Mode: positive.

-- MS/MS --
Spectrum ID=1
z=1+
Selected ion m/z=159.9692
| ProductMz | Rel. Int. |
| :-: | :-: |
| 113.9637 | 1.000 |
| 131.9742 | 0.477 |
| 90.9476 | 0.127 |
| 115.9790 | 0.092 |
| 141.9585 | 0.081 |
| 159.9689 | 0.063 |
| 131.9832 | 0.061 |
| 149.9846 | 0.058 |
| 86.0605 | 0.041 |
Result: Likely inorganic or metal-containing ion. (p = 0.80). RT 20 s.

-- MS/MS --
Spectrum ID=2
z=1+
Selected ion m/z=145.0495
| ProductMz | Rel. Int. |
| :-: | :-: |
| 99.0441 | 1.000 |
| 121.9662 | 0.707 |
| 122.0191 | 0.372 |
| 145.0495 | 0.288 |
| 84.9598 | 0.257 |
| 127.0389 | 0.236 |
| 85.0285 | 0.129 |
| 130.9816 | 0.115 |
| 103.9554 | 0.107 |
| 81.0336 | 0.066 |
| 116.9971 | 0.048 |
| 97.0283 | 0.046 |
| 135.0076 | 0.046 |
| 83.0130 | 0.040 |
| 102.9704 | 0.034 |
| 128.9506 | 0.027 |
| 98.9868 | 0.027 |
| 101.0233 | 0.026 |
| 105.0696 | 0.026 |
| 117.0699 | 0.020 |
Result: The ion is C6H9O4+. RT 20 s.

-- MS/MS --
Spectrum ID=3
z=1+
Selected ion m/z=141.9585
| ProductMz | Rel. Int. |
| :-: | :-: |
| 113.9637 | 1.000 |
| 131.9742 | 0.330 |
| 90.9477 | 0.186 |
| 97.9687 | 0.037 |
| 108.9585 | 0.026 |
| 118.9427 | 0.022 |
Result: Likely inorganic or metal-containing ion. (p = 0.80). RT 21 s.

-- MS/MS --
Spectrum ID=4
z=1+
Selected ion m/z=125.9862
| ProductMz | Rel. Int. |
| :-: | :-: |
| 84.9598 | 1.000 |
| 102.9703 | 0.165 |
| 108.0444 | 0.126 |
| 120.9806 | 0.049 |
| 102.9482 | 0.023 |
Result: Probably not a sample metabolite as such: calcium adduct ion, CaC3H4NO2+. (p = 0.65). RT 24 s.

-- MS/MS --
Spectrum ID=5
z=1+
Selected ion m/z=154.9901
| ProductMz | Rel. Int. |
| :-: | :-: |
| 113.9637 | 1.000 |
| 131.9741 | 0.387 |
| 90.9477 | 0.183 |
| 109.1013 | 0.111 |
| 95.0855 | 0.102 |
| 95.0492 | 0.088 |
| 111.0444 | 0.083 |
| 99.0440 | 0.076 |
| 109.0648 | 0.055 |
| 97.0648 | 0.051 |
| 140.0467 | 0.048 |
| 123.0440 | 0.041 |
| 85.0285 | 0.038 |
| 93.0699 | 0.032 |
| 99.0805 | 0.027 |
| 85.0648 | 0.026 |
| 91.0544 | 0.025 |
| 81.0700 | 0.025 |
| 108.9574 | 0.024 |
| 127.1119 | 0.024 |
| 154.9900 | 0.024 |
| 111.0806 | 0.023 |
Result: Probably not a sample metabolite as such: iron adduct ion, FeC4H7N2O+. (p = 0.92). RT 30 s.

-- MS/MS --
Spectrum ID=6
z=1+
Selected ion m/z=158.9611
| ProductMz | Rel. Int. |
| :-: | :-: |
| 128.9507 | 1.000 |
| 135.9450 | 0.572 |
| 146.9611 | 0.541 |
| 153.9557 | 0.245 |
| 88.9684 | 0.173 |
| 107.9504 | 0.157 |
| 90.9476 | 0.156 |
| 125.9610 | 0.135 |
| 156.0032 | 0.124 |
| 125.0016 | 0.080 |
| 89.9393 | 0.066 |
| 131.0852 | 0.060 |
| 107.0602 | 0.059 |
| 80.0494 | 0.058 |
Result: Likely inorganic or metal-containing ion. (p = 0.80). RT 36 s.

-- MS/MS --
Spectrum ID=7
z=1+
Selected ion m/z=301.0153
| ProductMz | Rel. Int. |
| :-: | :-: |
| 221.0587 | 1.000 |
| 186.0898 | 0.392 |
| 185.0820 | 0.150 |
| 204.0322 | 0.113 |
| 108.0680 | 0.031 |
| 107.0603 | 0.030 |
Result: Neutral losses: SO3 to 221.0587. Formula candidates: C10H10ClN4O3S+ (96% of fragment height). RT 37 s.

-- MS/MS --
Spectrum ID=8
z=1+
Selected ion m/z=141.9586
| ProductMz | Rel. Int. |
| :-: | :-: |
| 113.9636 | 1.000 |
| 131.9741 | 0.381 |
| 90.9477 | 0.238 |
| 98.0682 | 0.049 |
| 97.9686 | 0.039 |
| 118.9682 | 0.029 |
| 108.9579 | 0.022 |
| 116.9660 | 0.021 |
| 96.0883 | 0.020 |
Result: Likely inorganic or metal-containing ion. (p = 0.80). RT 54 s.

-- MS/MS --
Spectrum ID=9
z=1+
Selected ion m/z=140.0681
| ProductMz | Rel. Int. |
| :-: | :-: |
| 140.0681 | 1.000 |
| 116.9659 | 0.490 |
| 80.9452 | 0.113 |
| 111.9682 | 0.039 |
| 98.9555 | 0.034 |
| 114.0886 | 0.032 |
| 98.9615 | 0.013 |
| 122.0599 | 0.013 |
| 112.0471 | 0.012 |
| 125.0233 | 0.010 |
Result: Likely inorganic or metal-containing ion. (p = 0.80). RT 59 s.

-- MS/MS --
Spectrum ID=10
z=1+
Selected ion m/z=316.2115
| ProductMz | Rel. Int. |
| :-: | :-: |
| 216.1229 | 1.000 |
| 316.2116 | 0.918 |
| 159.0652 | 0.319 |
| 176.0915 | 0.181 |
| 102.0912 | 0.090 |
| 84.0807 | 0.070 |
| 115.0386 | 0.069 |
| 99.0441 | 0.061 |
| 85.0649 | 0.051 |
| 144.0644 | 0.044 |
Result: [M+H]+ of C16H29NO5; best candidate, uncertain: COC(=O)CCC(=O)OCCN1C(C)(C)CC(O)CC1(C)C. (p = 0.66). RT 82 s.
Peak formulas, by exact mass: 84.0807 = C5H10N+; 85.0649 = C5H9O+; 99.0441 = C5H7O2+; 102.0912 = C5H12NO+; 115.0386 = C5H7O3+; 159.0652 = C7H11O4+; 176.0915 = C7H14NO4+; 216.1229 = C10H18NO4+; 316.2116 = C16H30NO5+ (precursor)
Ranked candidates for C16H29NO5 [M+H]+: COC(=O)CCC(=O)OCCN1C(C)(C)CC(O)CC1(C)C 0.66; C=C(CC(=O)OC)OOCCN1C(C)(C)CC(O)CC1(C)C 0.06; COC(=O)CCC(=O)OCCN1C(C)(C)CCC(O)C1(C)C 0.03; something else 0.25

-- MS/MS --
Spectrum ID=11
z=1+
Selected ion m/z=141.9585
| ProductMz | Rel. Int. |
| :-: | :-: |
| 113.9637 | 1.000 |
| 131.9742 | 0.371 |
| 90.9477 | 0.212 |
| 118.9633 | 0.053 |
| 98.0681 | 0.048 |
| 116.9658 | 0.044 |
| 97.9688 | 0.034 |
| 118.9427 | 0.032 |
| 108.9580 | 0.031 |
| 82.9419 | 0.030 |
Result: Likely inorganic or metal-containing ion. (p = 0.80). RT 82 s.

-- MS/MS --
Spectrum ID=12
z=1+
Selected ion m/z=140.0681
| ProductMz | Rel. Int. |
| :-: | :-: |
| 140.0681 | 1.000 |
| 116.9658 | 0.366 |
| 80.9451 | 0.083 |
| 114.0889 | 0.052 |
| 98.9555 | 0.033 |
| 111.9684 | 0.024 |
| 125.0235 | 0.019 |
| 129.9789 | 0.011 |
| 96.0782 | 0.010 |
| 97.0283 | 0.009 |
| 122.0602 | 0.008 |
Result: Likely inorganic or metal-containing ion. (p = 0.80). RT 102 s.

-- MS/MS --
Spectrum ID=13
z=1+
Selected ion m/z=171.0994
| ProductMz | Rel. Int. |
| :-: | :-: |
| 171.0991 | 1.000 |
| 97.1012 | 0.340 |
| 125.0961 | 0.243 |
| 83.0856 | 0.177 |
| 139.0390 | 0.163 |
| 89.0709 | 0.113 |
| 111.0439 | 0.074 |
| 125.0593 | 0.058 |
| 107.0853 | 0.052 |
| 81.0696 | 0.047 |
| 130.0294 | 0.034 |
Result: Low-mass fragments fit 107.0853 C8H11+, 81.0696 C6H9+. RT 103 s.

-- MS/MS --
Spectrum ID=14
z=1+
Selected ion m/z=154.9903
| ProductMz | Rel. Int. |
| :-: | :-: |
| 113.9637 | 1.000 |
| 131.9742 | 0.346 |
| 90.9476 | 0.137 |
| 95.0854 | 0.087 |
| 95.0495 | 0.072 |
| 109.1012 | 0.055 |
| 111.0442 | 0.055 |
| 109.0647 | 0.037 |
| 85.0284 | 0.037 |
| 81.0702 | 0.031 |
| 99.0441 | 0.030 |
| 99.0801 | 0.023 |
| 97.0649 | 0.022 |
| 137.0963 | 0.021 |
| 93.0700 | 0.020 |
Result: Probably not a sample metabolite as such: iron adduct ion, FeC4H7N2O+. (p = 0.92). RT 128 s.

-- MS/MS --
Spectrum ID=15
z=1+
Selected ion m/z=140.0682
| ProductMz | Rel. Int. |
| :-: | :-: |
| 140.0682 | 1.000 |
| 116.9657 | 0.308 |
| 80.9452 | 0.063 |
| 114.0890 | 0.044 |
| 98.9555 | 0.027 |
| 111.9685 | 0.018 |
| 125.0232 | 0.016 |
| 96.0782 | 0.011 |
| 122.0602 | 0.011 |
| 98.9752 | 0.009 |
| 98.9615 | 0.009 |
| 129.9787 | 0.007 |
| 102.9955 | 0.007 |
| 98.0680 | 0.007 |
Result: Likely inorganic or metal-containing ion. (p = 0.80). RT 128 s.

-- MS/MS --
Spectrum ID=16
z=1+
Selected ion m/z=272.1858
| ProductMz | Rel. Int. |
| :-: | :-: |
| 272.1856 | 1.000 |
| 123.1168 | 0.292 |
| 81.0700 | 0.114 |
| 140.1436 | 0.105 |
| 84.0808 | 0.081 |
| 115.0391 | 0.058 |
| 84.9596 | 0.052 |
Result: [M+H]+ of C14H25NO4; a weak lead is COC(=O)CCC(=O)OC1CC(C)(C)NC(C)(C)C1 or something close to it. (p = 0.51). RT 133 s.
Peak formulas, by exact mass: 81.0700 = C6H9+; 84.0808 = C5H10N+; 115.0391 = C5H7O3+; 123.1168 = C9H15+; 140.1436 = C9H18N+; 272.1856 = C14H26NO4+ (precursor)
Ranked candidates for C14H25NO4 [M+H]+: COC(=O)CCC(=O)OC1CC(C)(C)NC(C)(C)C1 0.36; CC1(C)CC(OC(=O)CCCC(=O)O)CC(C)(C)N1 0.36; something else 0.28

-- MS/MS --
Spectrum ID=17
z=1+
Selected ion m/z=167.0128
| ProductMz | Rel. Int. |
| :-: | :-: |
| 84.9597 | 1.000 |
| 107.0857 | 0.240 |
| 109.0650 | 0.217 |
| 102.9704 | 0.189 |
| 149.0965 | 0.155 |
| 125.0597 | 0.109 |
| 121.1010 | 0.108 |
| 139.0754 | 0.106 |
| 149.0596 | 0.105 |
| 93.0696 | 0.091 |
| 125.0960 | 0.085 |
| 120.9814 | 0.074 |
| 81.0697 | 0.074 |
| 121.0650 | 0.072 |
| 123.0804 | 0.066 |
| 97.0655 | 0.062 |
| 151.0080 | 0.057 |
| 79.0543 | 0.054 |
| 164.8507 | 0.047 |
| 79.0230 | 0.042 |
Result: Likely inorganic or metal-containing ion. This scan alone may not settle the call. (p = 0.73). RT 144 s.

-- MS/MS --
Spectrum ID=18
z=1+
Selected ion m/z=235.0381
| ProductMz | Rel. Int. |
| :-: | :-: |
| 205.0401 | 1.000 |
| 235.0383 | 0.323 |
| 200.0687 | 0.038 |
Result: Best ion formula, uncertain: C10H8ClN4O+. RT 145 s.

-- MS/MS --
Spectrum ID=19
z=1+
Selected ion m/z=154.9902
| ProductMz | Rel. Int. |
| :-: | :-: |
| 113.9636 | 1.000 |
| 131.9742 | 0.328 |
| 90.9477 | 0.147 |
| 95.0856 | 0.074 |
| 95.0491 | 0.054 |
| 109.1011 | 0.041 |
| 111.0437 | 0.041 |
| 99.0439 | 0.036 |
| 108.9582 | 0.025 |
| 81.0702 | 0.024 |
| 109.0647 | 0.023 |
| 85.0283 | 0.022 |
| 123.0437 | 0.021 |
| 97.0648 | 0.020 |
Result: Probably not a sample metabolite as such: iron adduct ion, FeC4H7N2O+. (p = 0.92). RT 149 s.

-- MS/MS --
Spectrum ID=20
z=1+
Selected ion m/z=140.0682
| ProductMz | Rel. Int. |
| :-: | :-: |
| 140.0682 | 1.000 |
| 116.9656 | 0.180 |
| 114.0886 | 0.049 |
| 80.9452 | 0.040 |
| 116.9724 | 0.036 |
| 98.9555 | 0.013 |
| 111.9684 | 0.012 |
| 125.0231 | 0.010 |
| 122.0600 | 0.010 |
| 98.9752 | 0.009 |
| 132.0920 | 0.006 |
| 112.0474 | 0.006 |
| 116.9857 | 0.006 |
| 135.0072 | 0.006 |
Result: Likely inorganic or metal-containing ion. (p = 0.80). RT 149 s.

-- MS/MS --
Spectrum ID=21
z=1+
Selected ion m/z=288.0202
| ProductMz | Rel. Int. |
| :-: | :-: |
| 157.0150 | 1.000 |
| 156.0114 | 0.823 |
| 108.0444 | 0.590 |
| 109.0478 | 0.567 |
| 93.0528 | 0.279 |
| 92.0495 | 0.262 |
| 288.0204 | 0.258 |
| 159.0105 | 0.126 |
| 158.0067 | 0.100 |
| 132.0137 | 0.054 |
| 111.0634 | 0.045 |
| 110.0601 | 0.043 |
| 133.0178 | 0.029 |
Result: [M+H]+ of C10H10ClN3O3S, probably Cc1onc(NS(=O)(=O)c2ccc(N)cc2)c1Cl. (p = 0.73). RT 164 s.
Peak formulas, by exact mass: 92.0495 = C6H6N+ from *c1ccc(N)cc1; 108.0444 = C6H6NO+; 110.0601 = C6H8NO+; 156.0114 = C6H6NO2S+ from *S(=O)(=O)c1ccc(N)cc1; 159.0105 = C6H7O3S+; 288.0204 = C10H11ClN3O3S+ (precursor)
Ranked candidates for C10H10ClN3O3S [M+H]+: Cc1onc(NS(=O)(=O)c2ccc(N)cc2)c1Cl 0.73; something else 0.27

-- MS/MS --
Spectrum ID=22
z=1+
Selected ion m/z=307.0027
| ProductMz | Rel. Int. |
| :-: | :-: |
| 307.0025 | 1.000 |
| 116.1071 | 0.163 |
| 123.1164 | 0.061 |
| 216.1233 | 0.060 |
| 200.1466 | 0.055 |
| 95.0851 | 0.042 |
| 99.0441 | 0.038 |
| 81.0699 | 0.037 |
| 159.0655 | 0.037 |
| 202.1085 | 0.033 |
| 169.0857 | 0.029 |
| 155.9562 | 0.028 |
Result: The ion is C10H9ClN4NaO2S+. Another ion of the same compound would help confirm this. RT 169 s.

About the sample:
Instrument: Q Exactive
Run details: run type: blank
Dataset: Homechem LCMS data
Accession: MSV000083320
